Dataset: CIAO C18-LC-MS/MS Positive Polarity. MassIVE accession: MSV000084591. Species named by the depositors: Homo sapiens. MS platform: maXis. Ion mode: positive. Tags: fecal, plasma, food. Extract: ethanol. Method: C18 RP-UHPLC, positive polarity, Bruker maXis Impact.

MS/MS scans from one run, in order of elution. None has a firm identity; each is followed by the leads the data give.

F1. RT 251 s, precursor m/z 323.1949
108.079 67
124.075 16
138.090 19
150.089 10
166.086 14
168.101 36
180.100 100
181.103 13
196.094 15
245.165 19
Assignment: Best ion formula, uncertain: C17H27N2O4+.
Fragment ions: m/z 108.079 C7H10N+; m/z 124.075 C7H10NO+ loss of C10H17NO3; m/z 138.090 C8H12NO+ loss of C9H15NO3; m/z 150.089 C9H12NO+ loss of C8H15NO3; m/z 168.101 C9H14NO2+ loss of C8H13NO2; m/z 180.100 C10H14NO2+ loss of C7H13NO2; m/z 196.094 C10H14NO3+ loss of C7H13NO

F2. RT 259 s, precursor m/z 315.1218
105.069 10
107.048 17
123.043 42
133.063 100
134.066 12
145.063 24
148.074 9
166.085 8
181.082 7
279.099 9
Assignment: [M+H]+ of C18H18O5; a weak lead is 6-Hydroxyenterolactone, O=C1OCC(Cc2cccc(O)c2)C1Cc1cc(O)ccc1O or something close to it. Likely class: Furanoid lignans.
Candidates for C18H18O5 [M+H]+, with the chance of each: 5-Hydroxyenterolactone, O=C1OCC(Cc2cccc(O)c2)C1Cc1cc(O)cc(O)c1, p=0.26; 4'-Hydroxyenterolactone, O=C1OCC(Cc2ccc(O)c(O)c2)C1Cc1cccc(O)c1, p=0.10; 4-Hydroxyenterolactone, O=C1OCC(Cc2cccc(O)c2)C1Cc1ccc(O)c(O)c1, p=0.08; 6'-Hydroxyenterolactone, O=C1OCC(Cc2cc(O)ccc2O)C1Cc1cccc(O)c1, p=0.04; 6-Hydroxyenterolactone, O=C1OCC(Cc2cccc(O)c2)C1Cc1cc(O)ccc1O, p=0.04; something else, p=0.48
Fragment ions: m/z 105.069 C8H9+; m/z 107.048 C7H7O+; m/z 133.063 C9H9O+ loss of C9H10O4; m/z 145.063 C10H9O+ loss of C8H10O4; m/z 279.099 C18H15O3+ loss of 2 H2O

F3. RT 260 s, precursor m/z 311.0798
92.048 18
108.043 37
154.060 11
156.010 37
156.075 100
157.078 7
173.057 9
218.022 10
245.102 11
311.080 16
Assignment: Likely Sulfadimethoxine, COc1cc(NS(=O)(=O)c2ccc(N)cc2)nc(OC)n1 (C12H14N4O4S, [M+H]+).
Candidates for C12H14N4O4S [M+H]+, with the chance of each: Sulfadimethoxine, COc1cc(NS(=O)(=O)c2ccc(N)cc2)nc(OC)n1, p=0.79; sulphamoprine, COc1cc(OC)nc(NS(=O)(=O)c2ccc(N)cc2)n1, p=0.09; Sulfadoxine, COc1ncnc(NS(=O)(=O)c2ccc(N)cc2)c1OC, p=0.05; something else, p=0.07
Fragment ions: m/z 92.048 C6H6N+ from *c1ccc(N)cc1; m/z 108.043 C6H6NO+; m/z 154.060 C6H8N3O2+ from *Nc1cc(OC)nc(OC)n1; m/z 156.010 C6H6NO2S+ from *S(=O)(=O)c1ccc(N)cc1; m/z 156.075 C6H10N3O2+ from *Nc1cc(OC)nc(OC)n1; m/z 218.022 C6H8N3O4S+ from *S(=O)(=O)Nc1cc(OC)nc(OC)n1; m/z 245.102 C12H13N4O2+ loss of H2O2S; m/z 311.080 C12H15N4O4S+ precursor

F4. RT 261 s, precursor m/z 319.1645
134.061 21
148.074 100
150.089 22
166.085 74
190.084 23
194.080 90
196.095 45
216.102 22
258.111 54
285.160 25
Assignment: Ion C17H23N2O4+, likely [M+H]+ of C17H22N2O4; structure open.
Candidates for C17H22N2O4 [M+H]+, with the chance of each: CCc1c(Cc2[nH]c(C(=O)O)c(C)c2CC)[nH]c(C(=O)O)c1C, p=0.15; something else, p=0.85
Fragment ions: m/z 148.074 C9H10NO+ loss of C8H13NO3; m/z 150.089 C9H12NO+ loss of C8H11NO3; m/z 166.085 C9H12NO2+ loss of C8H11NO2; m/z 190.084 C11H12NO2+ loss of C6H11NO2; m/z 194.080 C10H12NO3+ loss of C7H11NO; m/z 196.095 C10H14NO3+ loss of C7H9NO; m/z 258.111 C15H16NO3+ loss of C2H7NO

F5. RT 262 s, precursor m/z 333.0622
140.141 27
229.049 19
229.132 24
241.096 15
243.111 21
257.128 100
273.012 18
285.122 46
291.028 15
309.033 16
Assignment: Composition C12H14N4NaO4S+; not identified further. Another ion of the same compound would help confirm this. Some main peaks are unassigned, so the spectrum may be mixed.

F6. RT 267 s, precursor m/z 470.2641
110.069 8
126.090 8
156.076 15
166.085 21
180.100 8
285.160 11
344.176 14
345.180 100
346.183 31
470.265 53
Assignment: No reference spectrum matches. Candidate ion formulas, none certain: C26H36N3O5+, score 0.20.

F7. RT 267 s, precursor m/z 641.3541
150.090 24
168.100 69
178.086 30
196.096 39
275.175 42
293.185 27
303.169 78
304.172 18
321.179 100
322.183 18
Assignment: Best ion formula, uncertain: C34H49N4O8+. Another ion of the same compound would help confirm this.
Fragment ions: m/z 150.090 C9H12NO+; m/z 168.100 C9H14NO2+; m/z 178.086 C10H12NO2+; m/z 196.096 C10H14NO3+

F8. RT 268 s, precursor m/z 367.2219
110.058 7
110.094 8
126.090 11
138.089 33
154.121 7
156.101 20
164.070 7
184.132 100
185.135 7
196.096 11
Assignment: Ion C19H31N2O5+, likely [M+H]+ of C19H30N2O5; structure open. This scan alone may not settle the call.
Fragment ions: m/z 110.058 C6H8NO+; m/z 110.094 C7H12N+; m/z 126.090 C7H12NO+; m/z 138.089 C8H12NO+; m/z 154.121 C9H16NO+; m/z 156.101 C8H14NO2+; m/z 164.070 C9H10NO2+; m/z 184.132 C10H18NO2+ loss of C9H13NO3; m/z 196.096 C10H14NO3+ loss of C9H17NO2

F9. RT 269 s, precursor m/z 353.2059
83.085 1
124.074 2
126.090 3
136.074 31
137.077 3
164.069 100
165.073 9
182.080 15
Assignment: Best ion formula, uncertain: C18H29N2O5+.
Fragment ions: m/z 136.074 C8H10NO+; m/z 164.069 C9H10NO2+ loss of C9H19NO3; m/z 182.080 C9H12NO3+ loss of C9H17NO2

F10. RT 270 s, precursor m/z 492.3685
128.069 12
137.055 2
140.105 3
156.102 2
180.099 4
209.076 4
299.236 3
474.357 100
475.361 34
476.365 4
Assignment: Ion C29H50NO5+, likely [M+H]+ of C29H49NO5; structure open.

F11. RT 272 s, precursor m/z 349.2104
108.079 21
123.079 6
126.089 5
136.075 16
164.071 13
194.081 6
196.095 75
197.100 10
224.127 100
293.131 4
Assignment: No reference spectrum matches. Candidate ion formulas, none certain: C19H29N2O4+, score 0.24.

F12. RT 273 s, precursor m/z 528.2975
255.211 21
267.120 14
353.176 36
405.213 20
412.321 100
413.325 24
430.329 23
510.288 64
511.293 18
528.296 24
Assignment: Ion C27H46NO7S+, likely [M+H]+ of C27H45NO7S; structure open. Likely class: Steroids and steroid derivatives.
Fragment ions: m/z 255.211 C16H31S+; m/z 267.120 C14H19O5+; m/z 353.176 C19H29O4S+ loss of C8H17NO3; m/z 412.321 C24H46NO2S+ loss of C3O5; m/z 430.329 C27H44NO3+ loss of H2O4S; m/z 510.288 C27H44NO6S+ loss of H2O; m/z 528.296 C27H46NO7S+ precursor

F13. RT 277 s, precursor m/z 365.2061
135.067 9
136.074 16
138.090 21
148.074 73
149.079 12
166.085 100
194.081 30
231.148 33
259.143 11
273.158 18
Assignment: Best ion formula, uncertain: C19H29N2O5+.
Fragment ions: m/z 136.074 C8H10NO+; m/z 138.090 C8H12NO+; m/z 148.074 C9H10NO+; m/z 166.085 C9H12NO2+ loss of C10H17NO3; m/z 194.081 C10H12NO3+ loss of C9H17NO2; m/z 231.148 C14H19N2O+ loss of C5H10O4; m/z 259.143 C15H19N2O2+ loss of C4H10O3; m/z 273.158 C16H21N2O2+ loss of C3H8O3

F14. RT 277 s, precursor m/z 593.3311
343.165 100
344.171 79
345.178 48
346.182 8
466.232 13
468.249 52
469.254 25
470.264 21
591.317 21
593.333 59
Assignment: Ion C33H45N4O6+, likely [M+H]+ of C33H44N4O6; structure open. Likely class: Tetrapyrroles and derivatives.
Candidates for C33H44N4O6 [M+H]+, with the chance of each: CCC1=C(C)C(=O)NC1CC1=NC(=Cc2[nH]c(CC3NC(=O)C(CC)C3C)c(C)c2CCC(=O)O)C(CCC(=O)O)=C1C (in silico), p=0.12; CCC=C(C)C(Cc1[nH]c(C=C2N=C(CC3NC(=O)C(C)=C3CC)C(C)=C2CCC(=O)O)c(CCC(=O)O)c1C)NC=O, p=0.04; something else, p=0.84
Fragment ions: m/z 344.171 C22H22N3O+; m/z 345.178 C19H25N2O4+; m/z 593.333 C33H45N4O6+ precursor

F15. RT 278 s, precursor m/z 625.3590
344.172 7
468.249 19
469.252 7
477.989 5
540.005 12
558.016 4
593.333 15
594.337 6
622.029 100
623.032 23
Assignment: Composition C34H49N4O7+; not identified further. This scan alone may not settle the call. Some main peaks are unassigned, so the spectrum may be mixed.

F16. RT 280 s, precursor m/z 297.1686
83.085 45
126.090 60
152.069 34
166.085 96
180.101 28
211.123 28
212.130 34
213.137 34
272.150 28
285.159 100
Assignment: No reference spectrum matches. Formula: undetermined. By mass alone: 83.085 C6H11+.

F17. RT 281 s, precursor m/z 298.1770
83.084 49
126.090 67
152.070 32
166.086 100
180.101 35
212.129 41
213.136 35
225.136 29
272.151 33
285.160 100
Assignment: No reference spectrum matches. Formula: undetermined. By mass alone: 83.084 C6H11+.

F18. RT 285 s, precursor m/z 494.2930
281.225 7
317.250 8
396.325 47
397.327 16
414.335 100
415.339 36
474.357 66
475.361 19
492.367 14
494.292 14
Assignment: Best ion formula, uncertain: C27H44NO5S+. This scan alone may not settle the call.
Fragment ions: m/z 317.250 C18H37O2S+ loss of C9H7NO3; m/z 396.325 C27H42NO+ loss of H2O4S; m/z 414.335 C27H44NO2+ loss of SO3; m/z 494.292 C27H44NO5S+ precursor

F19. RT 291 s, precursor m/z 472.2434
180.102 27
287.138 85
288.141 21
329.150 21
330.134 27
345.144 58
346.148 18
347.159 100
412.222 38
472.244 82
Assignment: Ion C25H34N3O6+, likely [M+H]+ of C25H33N3O6; structure open. This scan alone may not settle the call.
Fragment ions: m/z 180.102 C10H14NO2+; m/z 287.138 C16H19N2O3+ loss of C9H15NO3; m/z 329.150 C23H21O2+ loss of C2H13N3O4; m/z 345.144 C23H21O3+ loss of C2H13N3O3; m/z 412.222 C23H30N3O4+ loss of C2H4O2; m/z 472.244 C25H34N3O6+ precursor

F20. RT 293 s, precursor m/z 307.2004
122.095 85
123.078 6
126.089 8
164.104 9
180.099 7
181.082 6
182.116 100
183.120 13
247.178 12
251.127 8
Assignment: Best ion formula, uncertain: C17H27N2O3+.
Fragment ions: m/z 122.095 C8H12N+ loss of C9H15NO3; m/z 126.089 C7H12NO+ loss of C10H15NO2; m/z 182.116 C10H16NO2+ loss of C7H11NO; m/z 247.178 C15H23N2O+ loss of C2H4O2

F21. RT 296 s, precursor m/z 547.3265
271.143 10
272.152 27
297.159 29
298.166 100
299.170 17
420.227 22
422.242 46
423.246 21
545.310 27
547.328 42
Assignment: Ion C32H43N4O4+, likely [M+H]+ of C32H42N4O4; structure open. This scan alone may not settle the call.

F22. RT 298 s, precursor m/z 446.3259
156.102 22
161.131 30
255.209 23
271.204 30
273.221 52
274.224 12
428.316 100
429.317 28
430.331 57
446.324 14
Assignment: Composition C27H44NO4+; not identified further.

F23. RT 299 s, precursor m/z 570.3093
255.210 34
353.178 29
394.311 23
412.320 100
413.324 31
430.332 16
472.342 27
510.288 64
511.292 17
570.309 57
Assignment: Ion C29H48NO8S+, likely [M+H]+ of C29H47NO8S; structure open.

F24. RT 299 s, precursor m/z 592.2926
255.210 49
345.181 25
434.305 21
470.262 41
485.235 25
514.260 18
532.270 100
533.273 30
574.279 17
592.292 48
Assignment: Ion C29H47NNaO8S+, likely [M+Na]+ of C29H47NO8S; structure open. This scan alone may not settle the call.
Fragment ions: m/z 345.181 C19H30NaO2S+; m/z 514.260 C29H40NO5S+ loss of H7NaO3; m/z 532.270 C29H42NO6S+ loss of H5NaO2; m/z 574.279 C29H45NNaO7S+ loss of H2O; m/z 592.292 C29H47NNaO8S+ precursor

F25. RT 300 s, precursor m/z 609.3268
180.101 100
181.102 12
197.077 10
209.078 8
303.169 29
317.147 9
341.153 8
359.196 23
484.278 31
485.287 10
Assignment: Ion C33H45N4O7+, likely [M+H]+ of C33H44N4O7; structure open. Likely class: Tetrapyrroles and derivatives. This scan alone may not settle the call.
Candidates for C33H44N4O7 [M+H]+, with the chance of each: CCC1=C(C)C(Cc2[nH]c(Cc3[nH]c(CC4NC(=O)C(C)=C4CCO)c(C)c3CCC(=O)O)c(CCC(=O)O)c2C)NC1=O, p=0.25; CC=C1C(=O)NC(Cc2[nH]c(Cc3[nH]c(=CC4NC(=O)C(C)C4CC)c(=CO)c3CCC(=O)O)c(CCC(=O)O)c2C)C1C, p=0.03; CCC1C(=O)NC(Cc2[nH]c(Cc3[nH]c(C=C4NC(=O)C(C)C4CC)c(C)c3CCC(=O)O)c(CCC(=O)O)c2C)C1=CO, p=0.03; something else, p=0.69
Fragment ions: m/z 180.101 C10H14NO2+; m/z 317.147 C17H21N2O4+; m/z 341.153 C24H21O2+; m/z 359.196 C25H27O2+

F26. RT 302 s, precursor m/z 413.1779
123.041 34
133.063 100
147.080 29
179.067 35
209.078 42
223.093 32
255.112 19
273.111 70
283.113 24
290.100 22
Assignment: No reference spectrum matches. Formula: undetermined.

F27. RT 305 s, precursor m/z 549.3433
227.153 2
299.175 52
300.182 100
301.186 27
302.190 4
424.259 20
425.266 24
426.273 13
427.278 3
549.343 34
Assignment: Ion C32H45N4O4+, likely [M+H]+ of C32H44N4O4; structure open. Likely class: Tetrapyrroles and derivatives. This scan alone may not settle the call.
Fragment ions: m/z 425.266 C27H37O4+ loss of C5H8N4; m/z 549.343 C32H45N4O4+ precursor

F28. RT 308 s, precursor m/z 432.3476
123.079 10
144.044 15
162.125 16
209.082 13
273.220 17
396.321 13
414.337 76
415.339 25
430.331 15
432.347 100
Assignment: Ion C27H46NO3+, likely [M+H]+ of C27H45NO3; structure open.

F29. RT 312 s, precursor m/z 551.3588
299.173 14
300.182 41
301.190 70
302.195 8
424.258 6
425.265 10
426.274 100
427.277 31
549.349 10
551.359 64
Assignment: Best ion formula, uncertain: C32H47N4O4+.
Fragment ions: m/z 299.173 C18H23N2O2+; m/z 425.265 C27H37O4+ loss of C5H10N4; m/z 551.359 C32H47N4O4+ precursor

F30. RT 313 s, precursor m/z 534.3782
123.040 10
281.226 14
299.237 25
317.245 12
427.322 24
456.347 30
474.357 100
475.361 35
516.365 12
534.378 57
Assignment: Ion C31H52NO6+, likely [M+H]+ of C31H51NO6; structure open.
Fragment ions: m/z 281.226 C21H29+; m/z 299.237 C21H31O+; m/z 317.245 C21H33O2+; m/z 456.347 C29H46NO3+ loss of C2H6O3; m/z 474.357 C29H48NO4+ loss of C2H4O2; m/z 516.365 C31H50NO5+ loss of H2O; m/z 534.378 C31H52NO6+ precursor
